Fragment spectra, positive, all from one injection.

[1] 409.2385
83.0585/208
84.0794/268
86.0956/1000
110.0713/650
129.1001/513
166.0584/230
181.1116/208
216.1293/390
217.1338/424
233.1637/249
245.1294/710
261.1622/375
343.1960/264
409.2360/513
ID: Low-mass fragments fit 86.0956 C5H12N+. Often a marker: 86.0956 (leucine or isoleucine immonium); isomers are possible. It comes off at 2.5 min.

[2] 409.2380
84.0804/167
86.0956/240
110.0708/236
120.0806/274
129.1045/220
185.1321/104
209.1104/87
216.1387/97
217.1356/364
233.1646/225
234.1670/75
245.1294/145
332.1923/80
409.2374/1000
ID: Low-mass fragments fit 120.0806 C8H10N+, 86.0956 C5H12N+, 84.0804 C5H10N+. Often a marker: 120.0806 (phenylalanine immonium), 86.0956 (leucine or isoleucine immonium), 84.0804 (lysine or pipecolate immonium); isomers are possible. It comes off at 2.5 min.

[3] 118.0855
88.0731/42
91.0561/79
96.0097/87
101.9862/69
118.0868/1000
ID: Ion formula probably C5H12NO2+. This scan alone may not settle the call. It comes off at 2.6 min.

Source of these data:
Sample metadata: blank or medium control
